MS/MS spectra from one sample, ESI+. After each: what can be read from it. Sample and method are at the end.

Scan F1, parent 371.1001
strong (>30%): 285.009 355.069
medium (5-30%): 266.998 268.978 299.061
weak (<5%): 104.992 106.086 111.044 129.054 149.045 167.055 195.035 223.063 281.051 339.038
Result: Reads as siloxane background ion. This scan alone may not settle the call. Estimated probability 0.93. Observed at 83.1 min.

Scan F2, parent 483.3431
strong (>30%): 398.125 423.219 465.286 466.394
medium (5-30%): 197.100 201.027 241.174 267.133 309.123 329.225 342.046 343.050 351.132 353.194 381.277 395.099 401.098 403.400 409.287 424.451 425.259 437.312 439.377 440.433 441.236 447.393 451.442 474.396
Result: Best ion formula, uncertain: C29H48NaO4+. This ion alone may not settle the call. Observed at 83.0 min.

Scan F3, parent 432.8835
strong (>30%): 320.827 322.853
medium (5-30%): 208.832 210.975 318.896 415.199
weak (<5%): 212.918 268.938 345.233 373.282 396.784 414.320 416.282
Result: Reads as inorganic or metal-containing ion. Estimated probability 0.80. Observed at 83.5 min.

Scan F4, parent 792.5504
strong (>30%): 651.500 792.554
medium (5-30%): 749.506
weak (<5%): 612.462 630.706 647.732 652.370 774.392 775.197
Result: Ion formula C45H79NO8P+; adduct and structure open. This scan alone may not settle the call. Estimated probability 0.96. Observed at 83.7 min.
Assigned peaks: 792.554 = precursor; 651.500 = C42H67O5+

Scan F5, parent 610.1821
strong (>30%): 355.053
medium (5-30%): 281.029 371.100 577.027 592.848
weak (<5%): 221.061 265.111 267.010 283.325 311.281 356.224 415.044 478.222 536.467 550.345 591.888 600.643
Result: Reads as siloxane background ion. This scan alone may not settle the call. Estimated probability 0.93. Observed at 83.5 min.

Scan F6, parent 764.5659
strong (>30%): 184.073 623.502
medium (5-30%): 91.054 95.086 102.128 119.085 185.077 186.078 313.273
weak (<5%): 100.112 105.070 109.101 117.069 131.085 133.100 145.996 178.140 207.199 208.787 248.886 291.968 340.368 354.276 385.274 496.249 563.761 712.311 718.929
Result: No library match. No formula scored well. Fragments with one fitting formula: 119.085 C9H11+, 102.128 C6H16N+, 95.086 C7H11+, 91.054 C7H7+. Observed at 83.0 min.

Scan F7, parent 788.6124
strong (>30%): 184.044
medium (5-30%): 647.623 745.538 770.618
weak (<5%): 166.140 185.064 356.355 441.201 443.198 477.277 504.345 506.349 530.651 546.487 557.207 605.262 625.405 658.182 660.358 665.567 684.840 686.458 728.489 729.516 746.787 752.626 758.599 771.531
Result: Best ion formula, uncertain: C44H87NO8P+. Estimated probability 0.79. Observed at 83.2 min.
Assigned peaks: 504.345 = C26H51NO6P+

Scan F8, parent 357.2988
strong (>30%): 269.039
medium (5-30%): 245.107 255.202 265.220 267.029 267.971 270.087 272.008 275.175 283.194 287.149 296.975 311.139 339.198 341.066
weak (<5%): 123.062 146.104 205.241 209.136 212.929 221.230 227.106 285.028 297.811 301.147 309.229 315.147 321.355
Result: Best ion formula, uncertain: C21H41O4+. This scan alone may not settle the call. Much of the strong signal is not assigned to this ion. Observed at 82.9 min.

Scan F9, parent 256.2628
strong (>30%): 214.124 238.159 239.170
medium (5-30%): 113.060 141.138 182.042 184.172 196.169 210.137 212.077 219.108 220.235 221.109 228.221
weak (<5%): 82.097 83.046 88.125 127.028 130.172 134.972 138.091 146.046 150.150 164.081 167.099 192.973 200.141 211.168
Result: Best ion formula, uncertain: C16H34NO+. Much of the strong signal is not assigned to this ion. Observed at 83.1 min.

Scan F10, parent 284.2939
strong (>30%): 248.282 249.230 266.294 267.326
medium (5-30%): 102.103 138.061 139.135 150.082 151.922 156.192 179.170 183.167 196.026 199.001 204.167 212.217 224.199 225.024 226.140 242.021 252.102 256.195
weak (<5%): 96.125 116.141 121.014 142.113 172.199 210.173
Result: Best ion formula, uncertain: C18H38NO+. Much of the strong signal is not assigned to this ion. Observed at 83.4 min.

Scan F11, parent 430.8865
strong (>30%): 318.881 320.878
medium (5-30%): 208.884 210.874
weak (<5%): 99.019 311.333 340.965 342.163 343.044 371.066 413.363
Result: Reads as inorganic or metal-containing ion. This scan alone may not settle the call. Estimated probability 0.78. Observed at 83.2 min.

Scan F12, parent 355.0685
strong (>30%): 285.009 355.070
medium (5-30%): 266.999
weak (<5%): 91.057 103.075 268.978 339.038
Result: Reads as siloxane background ion. Estimated probability 0.95. Observed at 83.2 min.

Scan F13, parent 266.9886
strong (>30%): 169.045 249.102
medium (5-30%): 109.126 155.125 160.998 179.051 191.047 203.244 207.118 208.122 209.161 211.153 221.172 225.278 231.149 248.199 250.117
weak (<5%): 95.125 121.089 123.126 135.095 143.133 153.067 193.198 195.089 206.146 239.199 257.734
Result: Reads as inorganic or metal-containing ion. This scan alone may not settle the call. Estimated probability 0.78. Observed at 83.7 min.

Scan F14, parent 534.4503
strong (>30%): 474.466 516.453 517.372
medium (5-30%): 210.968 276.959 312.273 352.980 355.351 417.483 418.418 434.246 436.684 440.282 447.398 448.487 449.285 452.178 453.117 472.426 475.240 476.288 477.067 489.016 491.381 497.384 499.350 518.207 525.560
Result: Best ion formula, uncertain: C33H60NO4+. This scan alone may not settle the call. Much of the strong signal is not assigned to this ion. Observed at 83.6 min.

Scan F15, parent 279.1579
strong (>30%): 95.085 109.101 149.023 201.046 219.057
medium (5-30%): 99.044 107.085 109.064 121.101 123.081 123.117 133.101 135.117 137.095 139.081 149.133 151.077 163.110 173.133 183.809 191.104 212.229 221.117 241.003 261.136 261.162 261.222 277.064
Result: C16H23O4+; most likely C16H22O4 as [M+H]+. No structure assigned. Estimated probability 0.95. Observed at 83.6 min.
Chance of each structure for C16H22O4 [M+H]+: Dibutyl phthalate, CCCCOC(=O)c1ccccc1C(=O)OCCCC: 30%; Diisobutyl phthalate, CC(C)COC(=O)c1ccccc1C(=O)OCC(C)C: 7%; something else: 63%
Assigned peaks: 221.117 = C13H17O3+ loss of C3H6O; 173.133 = C13H17+; 149.133 = C11H17+; 149.023 = C8H5O3+; 137.095 = C9H13O+; 135.117 = C10H15+; 133.101 = C10H13+; 123.117 = C9H15+; 123.081 = C8H11O+; 121.101 = C9H13+; 109.101 = C8H13+; 109.064 = C7H9O+; 107.085 = C8H11+; 99.044 = C5H7O2+; 95.085 = C7H11+

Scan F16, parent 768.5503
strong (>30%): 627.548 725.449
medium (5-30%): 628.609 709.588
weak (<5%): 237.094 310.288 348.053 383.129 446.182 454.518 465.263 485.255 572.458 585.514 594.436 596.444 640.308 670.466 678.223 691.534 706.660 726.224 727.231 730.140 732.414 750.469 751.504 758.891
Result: Tentatively the lipid PA 40:5 (C43H75O8P, [M+NH4]+). Estimated probability 0.58. Observed at 83.3 min.
Assigned peaks: 627.548 = C38H76O4P+

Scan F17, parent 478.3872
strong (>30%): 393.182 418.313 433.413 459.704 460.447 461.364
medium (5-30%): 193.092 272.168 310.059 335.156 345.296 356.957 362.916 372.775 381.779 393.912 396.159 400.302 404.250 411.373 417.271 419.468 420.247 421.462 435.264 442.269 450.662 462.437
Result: Best ion formula, uncertain: C29H52NO4+. Observed at 82.9 min.

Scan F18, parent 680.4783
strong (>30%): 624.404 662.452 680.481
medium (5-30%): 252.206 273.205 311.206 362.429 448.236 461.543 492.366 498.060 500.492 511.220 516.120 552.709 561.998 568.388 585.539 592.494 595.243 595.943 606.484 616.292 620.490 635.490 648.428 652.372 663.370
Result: Best ion formula, uncertain: C42H67NO4P+. This ion alone may not settle the call. Observed at 83.1 min.

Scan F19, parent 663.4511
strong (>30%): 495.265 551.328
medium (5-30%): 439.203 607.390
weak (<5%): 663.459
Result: [M+H]+ of C42H63O4P, probably Tris(2,4-di-tert-butylphenyl)phosphate, CC(C)(C)c1ccc(OP(=O)(Oc2ccc(C(C)(C)C)cc2C(C)(C)C)Oc2ccc(C(C)(C)C)cc2C(C)(C)C)c(C(C)(C)C)c1. Estimated probability 0.80. Observed at 83.3 min.
Chance of each structure for C42H63O4P [M+H]+: Tris(2,4-di-tert-butylphenyl)phosphate, CC(C)(C)c1ccc(OP(=O)(Oc2ccc(C(C)(C)C)cc2C(C)(C)C)Oc2ccc(C(C)(C)C)cc2C(C)(C)C)c(C(C)(C)C)c1: 80%; tris(3,5-ditert-butylphenyl) phosphate, CC(C)(C)c1cc(OP(=O)(Oc2cc(C(C)(C)C)cc(C(C)(C)C)c2)Oc2cc(C(C)(C)C)cc(C(C)(C)C)c2)cc(C(C)(C)C)c1: 4%; something else: 16%
Assigned peaks: 663.459 = precursor; 607.390 = C38H56O4P+ loss of C4H8; 551.328 = C34H48O4P+; 495.265 = C30H40O4P+; 439.203 = C26H32O4P+

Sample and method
Species: Mus musculus
MS platform: LTQ Orbitrap Velos
Material: brain cortex
Strain: C57BL/6J
Method: LC-MS/MS lipidomics, positive mode, C18 150 mm
Extract: MPLEx chloroform/methanol, lipid phase
Time: 2 days
Treatment: West Nile virus E218A mutant
Project: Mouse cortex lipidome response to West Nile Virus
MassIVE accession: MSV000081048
